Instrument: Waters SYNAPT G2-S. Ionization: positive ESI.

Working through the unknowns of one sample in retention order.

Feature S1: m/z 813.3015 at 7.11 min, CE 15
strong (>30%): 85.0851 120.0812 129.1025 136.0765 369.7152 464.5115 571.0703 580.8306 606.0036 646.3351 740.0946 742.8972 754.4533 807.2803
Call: No annotation. The spectrum may be mixed.

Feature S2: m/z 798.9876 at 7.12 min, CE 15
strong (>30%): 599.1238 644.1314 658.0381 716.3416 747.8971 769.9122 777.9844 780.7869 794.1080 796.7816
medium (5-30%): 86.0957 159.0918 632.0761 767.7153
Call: Not annotated. The spectrum may be mixed.

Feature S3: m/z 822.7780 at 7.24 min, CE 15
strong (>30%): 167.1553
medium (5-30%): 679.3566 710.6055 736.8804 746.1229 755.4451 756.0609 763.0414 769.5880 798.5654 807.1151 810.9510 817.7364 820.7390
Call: No confident match or formula. The spectrum may be mixed.

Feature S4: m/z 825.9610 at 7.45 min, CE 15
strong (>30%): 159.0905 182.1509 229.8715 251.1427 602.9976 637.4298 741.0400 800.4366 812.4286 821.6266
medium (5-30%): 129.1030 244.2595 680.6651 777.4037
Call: No annotation. The spectrum may be mixed.

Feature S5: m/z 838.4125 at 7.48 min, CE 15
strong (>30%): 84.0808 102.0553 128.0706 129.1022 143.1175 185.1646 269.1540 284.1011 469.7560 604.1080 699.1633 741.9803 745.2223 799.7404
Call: No annotation. The spectrum may be mixed.

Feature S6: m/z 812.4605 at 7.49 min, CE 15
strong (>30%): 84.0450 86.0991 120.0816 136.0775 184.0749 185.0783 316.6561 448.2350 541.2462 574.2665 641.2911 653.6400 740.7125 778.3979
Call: Unknown. The spectrum may be mixed.

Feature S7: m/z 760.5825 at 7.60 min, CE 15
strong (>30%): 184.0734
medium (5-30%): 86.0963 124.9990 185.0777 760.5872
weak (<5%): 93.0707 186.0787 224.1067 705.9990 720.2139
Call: Probably PC 34:1, C42H82NO8P, as [M+H]+. The spectrum may be mixed.
Assigned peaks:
- 86.0963 = C5H12N+
- 124.9990 = C2H6O4P+
- 184.0734 = C5H15NO4P+
- 760.5872 = C42H83NO8P+ precursor

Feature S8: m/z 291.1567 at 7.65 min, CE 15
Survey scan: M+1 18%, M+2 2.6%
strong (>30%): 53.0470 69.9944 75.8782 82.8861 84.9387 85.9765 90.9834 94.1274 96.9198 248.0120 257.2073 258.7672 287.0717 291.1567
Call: Not annotated.

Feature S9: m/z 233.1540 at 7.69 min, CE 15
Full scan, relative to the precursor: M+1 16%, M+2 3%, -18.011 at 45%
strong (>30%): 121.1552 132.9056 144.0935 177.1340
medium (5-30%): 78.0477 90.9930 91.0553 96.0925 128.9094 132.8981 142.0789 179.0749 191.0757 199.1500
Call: Not annotated.

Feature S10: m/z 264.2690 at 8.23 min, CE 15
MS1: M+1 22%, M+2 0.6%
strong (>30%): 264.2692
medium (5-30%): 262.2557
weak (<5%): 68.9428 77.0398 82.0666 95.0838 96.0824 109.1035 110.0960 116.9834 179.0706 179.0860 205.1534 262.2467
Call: Tentative composition C18H34N+. This spectrum alone may not be enough to confirm it.

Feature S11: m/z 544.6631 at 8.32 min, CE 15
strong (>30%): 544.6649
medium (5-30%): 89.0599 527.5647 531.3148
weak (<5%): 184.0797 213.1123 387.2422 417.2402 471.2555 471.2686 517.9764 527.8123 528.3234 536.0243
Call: Reads as multiply charged ion. Another ion of the same compound would help confirm this. The spectrum may be mixed.

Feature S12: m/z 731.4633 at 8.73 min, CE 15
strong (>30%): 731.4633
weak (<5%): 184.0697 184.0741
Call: Reads as multiply charged ion. Another ion of the same compound would help confirm this. The spectrum may be mixed.

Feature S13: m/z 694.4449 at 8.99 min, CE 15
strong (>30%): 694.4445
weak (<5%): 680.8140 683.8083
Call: Reads as multiply charged ion. Another ion of the same compound would help confirm this. The spectrum may be mixed.

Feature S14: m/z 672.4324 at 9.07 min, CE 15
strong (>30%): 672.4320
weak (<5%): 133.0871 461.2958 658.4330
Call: Reads as multiply charged ion. Another ion of the same compound would help confirm this. The spectrum may be mixed.

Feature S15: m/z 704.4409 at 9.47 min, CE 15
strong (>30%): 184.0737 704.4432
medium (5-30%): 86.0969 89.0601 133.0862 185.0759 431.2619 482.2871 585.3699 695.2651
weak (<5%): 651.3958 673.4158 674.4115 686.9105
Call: Unknown. The spectrum may be mixed.

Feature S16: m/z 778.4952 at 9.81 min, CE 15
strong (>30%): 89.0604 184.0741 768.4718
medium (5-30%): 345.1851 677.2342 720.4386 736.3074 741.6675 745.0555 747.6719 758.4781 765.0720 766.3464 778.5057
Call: Not annotated. The spectrum may be mixed.

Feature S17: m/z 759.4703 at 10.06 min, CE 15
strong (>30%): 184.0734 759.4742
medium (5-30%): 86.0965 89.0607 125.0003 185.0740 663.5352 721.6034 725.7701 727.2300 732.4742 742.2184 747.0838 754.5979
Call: Unassigned. The spectrum may be mixed.

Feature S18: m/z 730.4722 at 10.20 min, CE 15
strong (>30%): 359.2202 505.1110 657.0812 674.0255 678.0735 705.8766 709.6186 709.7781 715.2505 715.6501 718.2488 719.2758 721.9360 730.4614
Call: Tentative composition C38H68NO12+. Another ion of the same compound would help confirm this. The spectrum may be mixed.

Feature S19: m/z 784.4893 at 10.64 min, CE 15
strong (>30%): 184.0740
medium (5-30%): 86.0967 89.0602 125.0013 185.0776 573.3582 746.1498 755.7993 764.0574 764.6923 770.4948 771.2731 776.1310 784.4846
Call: No confident match or formula. The spectrum may be mixed.

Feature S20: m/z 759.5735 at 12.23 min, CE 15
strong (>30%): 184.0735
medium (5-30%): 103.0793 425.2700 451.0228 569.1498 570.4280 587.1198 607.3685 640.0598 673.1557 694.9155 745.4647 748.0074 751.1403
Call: Tentative composition C42H81NO8P+. What was isolated is the M+1 isotope of that ion. The spectrum may be mixed.

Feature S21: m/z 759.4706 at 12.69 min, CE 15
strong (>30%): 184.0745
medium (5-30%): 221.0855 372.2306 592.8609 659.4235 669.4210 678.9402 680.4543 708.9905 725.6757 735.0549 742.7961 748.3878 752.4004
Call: Not annotated. The spectrum may be mixed.

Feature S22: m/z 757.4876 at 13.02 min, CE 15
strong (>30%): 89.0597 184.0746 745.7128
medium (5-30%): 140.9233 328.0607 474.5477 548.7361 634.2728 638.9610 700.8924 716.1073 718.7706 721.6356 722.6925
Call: No annotation. The spectrum may be mixed.

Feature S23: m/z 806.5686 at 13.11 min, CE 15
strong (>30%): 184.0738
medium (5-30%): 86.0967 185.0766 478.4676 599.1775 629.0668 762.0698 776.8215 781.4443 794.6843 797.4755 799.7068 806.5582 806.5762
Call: Probably PC 38:6, C46H80NO8P, as [M+H]+. The spectrum may be mixed.
Assigned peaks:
- 86.0967 = C5H12N+
- 184.0738 = C5H15NO4P+
- 806.5762 = C46H81NO8P+ precursor
